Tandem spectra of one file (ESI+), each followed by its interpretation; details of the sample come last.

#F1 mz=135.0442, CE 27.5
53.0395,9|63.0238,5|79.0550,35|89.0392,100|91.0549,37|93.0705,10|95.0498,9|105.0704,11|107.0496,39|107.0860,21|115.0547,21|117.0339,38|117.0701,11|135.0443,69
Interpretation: Ion C8H7O2+, likely [M+H]+ of C8H6O2; structure open.
Candidates for C8H6O2 [M+H]+, with the chance of each: Phthalide, O=C1OCc2ccccc21: 0.05 | cycloocta-2,5,7-triene-1,4-dione, O=c1ccccc(=O)cc1: 0.05 | 4H-1-benzofuran-2-one, O=C1C=C2CC=CC=C2O1: 0.04 | Phthalaldehyde, O=Cc1ccccc1C=O: 0.03 | none of these: 0.83
Peak assignments: 53.0395 C4H5+ (loss of C4H2O2) | 63.0238 C5H3+ (loss of C3H4O2) | 79.0550 C6H7+ (loss of C2O2) | 89.0392 C7H5+ (loss of CH2O2) | 91.0549 C7H7+ (loss of CO2) | 107.0496 C7H7O+ (loss of CO) | 117.0339 C8H5O+ (loss of H2O) | 135.0443 C8H7O2+ (precursor)

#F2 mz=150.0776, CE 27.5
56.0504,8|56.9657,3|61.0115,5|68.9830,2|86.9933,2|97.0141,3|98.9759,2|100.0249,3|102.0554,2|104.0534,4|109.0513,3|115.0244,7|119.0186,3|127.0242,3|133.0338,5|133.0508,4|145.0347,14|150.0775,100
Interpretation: Ion formula probably C6H8N5+.

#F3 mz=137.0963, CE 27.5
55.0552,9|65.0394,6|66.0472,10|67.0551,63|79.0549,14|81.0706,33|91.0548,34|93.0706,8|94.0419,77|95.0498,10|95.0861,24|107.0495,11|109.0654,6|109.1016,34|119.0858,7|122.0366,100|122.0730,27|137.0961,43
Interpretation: Ion C9H13O+, likely [M+H]+ of C9H12O; structure open.
Candidates for C9H12O [M+H]+, with the chance of each: Mesitol, Cc1cc(C)c(O)c(C)c1: 0.40 | 2,4,4-trimethylcyclohexa-2,5-dien-1-one, CC1=CC(C)(C)C=CC1=O: 0.20 | 2,3,6-Trimethylphenol, Cc1ccc(C)c(O)c1C: 0.06 | 3,4,5-trimethylphenol, Cc1cc(O)cc(C)c1C: 0.05 | 2,3,5-trimethylphenol, Cc1cc(C)c(C)c(O)c1: 0.04 | none of these: 0.25
Peak assignments: 55.0552 C4H7+ (loss of C5H6O) | 65.0394 C5H5+ (loss of C4H8O) | 67.0551 C5H7+ (loss of C4H6O) | 79.0549 C6H7+ (loss of C3H6O) | 81.0706 C6H9+ (loss of C3H4O) | 91.0548 C7H7+ (loss of C2H6O) | 93.0706 C7H9+ (loss of C2H4O) | 94.0419 C6H6O+• | 95.0498 C6H7O+ (loss of C3H6) | 95.0861 C7H11+ (loss of C2H2O) | 107.0495 C7H7O+ (loss of C2H6) | 109.0654 C7H9O+ (loss of C2H4) | 109.1016 C8H13+ (loss of CO) | 119.0858 C9H11+ (loss of H2O) | 122.0730 C8H10O+• | 137.0961 C9H13O+ (precursor)

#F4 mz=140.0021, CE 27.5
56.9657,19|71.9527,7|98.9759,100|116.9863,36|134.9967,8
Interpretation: Likely inorganic or metal-containing ion.

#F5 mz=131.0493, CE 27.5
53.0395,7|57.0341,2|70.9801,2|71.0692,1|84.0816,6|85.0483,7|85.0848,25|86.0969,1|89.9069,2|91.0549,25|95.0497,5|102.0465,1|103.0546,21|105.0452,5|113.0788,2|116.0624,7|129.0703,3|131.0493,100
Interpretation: Neutral losses: CO to 103.0546. Small ions: 103.0546 C8H7+, 91.0549 C7H7+. Formula: undetermined. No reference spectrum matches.

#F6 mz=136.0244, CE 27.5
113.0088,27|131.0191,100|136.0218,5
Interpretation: Reads as magnesium adduct ion (MgC5H6NO2+).

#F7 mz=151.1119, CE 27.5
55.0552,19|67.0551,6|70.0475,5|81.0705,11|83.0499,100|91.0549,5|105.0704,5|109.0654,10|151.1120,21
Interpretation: Ion C10H15O+, likely [M+H]+ of C10H14O; structure open.
Peak assignments: 55.0552 C4H7+ (loss of C6H8O) | 67.0551 C5H7+ (loss of C5H8O) | 81.0705 C6H9+ (loss of C4H6O) | 83.0499 C5H7O+ (loss of C5H8) | 91.0549 C7H7+ (loss of C3H8O) | 105.0704 C8H9+ (loss of C2H6O) | 109.0654 C7H9O+ (loss of C3H6) | 151.1120 C10H15O+ (precursor)

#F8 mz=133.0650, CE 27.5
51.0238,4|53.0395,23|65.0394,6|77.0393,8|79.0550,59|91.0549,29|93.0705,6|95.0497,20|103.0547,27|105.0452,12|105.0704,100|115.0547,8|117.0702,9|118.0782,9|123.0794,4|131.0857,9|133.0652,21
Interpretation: Ion C9H9O+, likely [M+H]+ of C9H8O; structure open.
Candidates for C9H8O [M+H]+, with the chance of each: 6-methyl-1-benzofuran, Cc1ccc2ccoc2c1: 0.04 | 4-Methylbenzofuran, Cc1cccc2occc12: 0.03 | 5-methyl-1-benzofuran, Cc1ccc2occc2c1: 0.03 | none of these: 0.90
Peak assignments: 51.0238 C4H3+ (loss of C5H6O) | 53.0395 C4H5+ (loss of C5H4O) | 65.0394 C5H5+ (loss of C4H4O) | 77.0393 C6H5+ (loss of C3H4O) | 79.0550 C6H7+ (loss of C3H2O) | 91.0549 C7H7+ (loss of C2H2O) | 95.0497 C6H7O+ (loss of C3H2) | 103.0547 C8H7+ (loss of CH2O) | 105.0704 C8H9+ (loss of CO) | 115.0547 C9H7+ (loss of H2O) | 133.0652 C9H9O+ (precursor)

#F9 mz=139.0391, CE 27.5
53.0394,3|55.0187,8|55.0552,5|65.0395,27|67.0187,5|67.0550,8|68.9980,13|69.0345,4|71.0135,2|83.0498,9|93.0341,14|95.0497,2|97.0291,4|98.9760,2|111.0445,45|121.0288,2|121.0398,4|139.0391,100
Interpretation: Ion C7H7O3+, likely [M+H]+ of C7H6O3; structure open.
Candidates for C7H6O3 [M+H]+, with the chance of each: 3,6-dihydroxycyclohepta-2,4,6-trien-1-one, O=c1cc(O)ccc(O)c1: 0.14 | 6-methyl-4-oxopyran-2-carbaldehyde, Cc1cc(=O)cc(C=O)o1: 0.10 | 2-ethenyl-3-hydroxypyran-4-one, C=Cc1occc(=O)c1O: 0.06 | 3-ethenyl-4-hydroxypyran-2-one, C=Cc1c(O)ccoc1=O: 0.04 | none of these: 0.66
Peak assignments: 53.0394 C4H5+ (loss of C3H2O3) | 55.0187 C3H3O+ (loss of C4H4O2) | 55.0552 C4H7+ (loss of C3O3) | 65.0395 C5H5+ (loss of C2H2O3) | 67.0187 C4H3O+ (loss of C3H4O2) | 67.0550 C5H7+ (loss of C2O3) | 68.9980 C3HO2+ (loss of C4H6O) | 69.0345 C4H5O+ (loss of C3H2O2) | 71.0135 C3H3O2+ (loss of C4H4O) | 83.0498 C5H7O+ (loss of C2O2) | 93.0341 C6H5O+ (loss of CH2O2) | 95.0497 C6H7O+ (loss of CO2) | 97.0291 C5H5O2+ (loss of C2H2O) | 111.0445 C6H7O2+ (loss of CO) | 121.0288 C7H5O2+ (loss of H2O) | 139.0391 C7H7O3+ (precursor)

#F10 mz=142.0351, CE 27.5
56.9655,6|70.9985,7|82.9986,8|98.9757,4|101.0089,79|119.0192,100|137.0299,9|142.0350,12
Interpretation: Reads as magnesium adduct ion (MgC4H8NO3+).

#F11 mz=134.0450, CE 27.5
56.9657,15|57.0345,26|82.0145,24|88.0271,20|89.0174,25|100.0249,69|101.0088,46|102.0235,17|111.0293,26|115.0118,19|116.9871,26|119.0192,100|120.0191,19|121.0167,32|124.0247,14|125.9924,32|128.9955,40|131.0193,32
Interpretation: Formula: undetermined. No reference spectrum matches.

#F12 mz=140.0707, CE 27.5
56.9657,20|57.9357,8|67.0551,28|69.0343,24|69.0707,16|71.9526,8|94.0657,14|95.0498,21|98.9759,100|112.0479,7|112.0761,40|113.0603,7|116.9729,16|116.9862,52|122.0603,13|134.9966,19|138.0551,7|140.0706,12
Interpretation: Composition C7H10NO2+; not identified further. Some main peaks are unassigned, so the spectrum may be mixed.

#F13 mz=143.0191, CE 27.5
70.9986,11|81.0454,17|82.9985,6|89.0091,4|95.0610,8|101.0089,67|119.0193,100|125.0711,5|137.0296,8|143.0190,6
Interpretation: Neutral losses: C2H2O to 101.0089. Formula: undetermined. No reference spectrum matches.

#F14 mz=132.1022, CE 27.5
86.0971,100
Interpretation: Tentatively Leucine, CC(C)CC(N)C(=O)O or a related isomer (C6H13NO2, [M+H]+). Likely class: Carboxylic acids and derivatives.
Candidates for C6H13NO2 [M+H]+, with the chance of each: Leucine, CC(C)CC(N)C(=O)O: 0.56 | Isoleucine, CCC(C)C(N)C(=O)O: 0.08 | none of these: 0.36
Peak assignments: 86.0971 C5H12N+ (loss of CH2O2)

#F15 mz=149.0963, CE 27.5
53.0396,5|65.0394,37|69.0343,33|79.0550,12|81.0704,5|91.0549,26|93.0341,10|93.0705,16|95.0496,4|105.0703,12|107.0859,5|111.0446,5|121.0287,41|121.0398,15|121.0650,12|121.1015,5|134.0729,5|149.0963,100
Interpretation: Composition C10H13O+; not identified further.
Peak assignments: 53.0396 C4H5+ (loss of C6H8O) | 65.0394 C5H5+ (loss of C5H8O) | 69.0343 C4H5O+ (loss of C6H8) | 79.0550 C6H7+ (loss of C4H6O) | 81.0704 C6H9+ (loss of C4H4O) | 91.0549 C7H7+ (loss of C3H6O) | 93.0341 C6H5O+ (loss of C4H8) | 93.0705 C7H9+ (loss of C3H4O) | 95.0496 C6H7O+ (loss of C4H6) | 105.0703 C8H9+ (loss of C2H4O) | 107.0859 C8H11+ (loss of C2H2O) | 121.0650 C8H9O+ (loss of C2H4) | 121.1015 C9H13+ (loss of CO) | 134.0729 C9H10O+• | 149.0963 C10H13O+ (precursor)

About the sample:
Species named by the depositors: Ficus carica
Mass spectrometer: Q Exactive
Dataset: Reference metabolome of Ficus carica, several tissues, redundant spectra removed
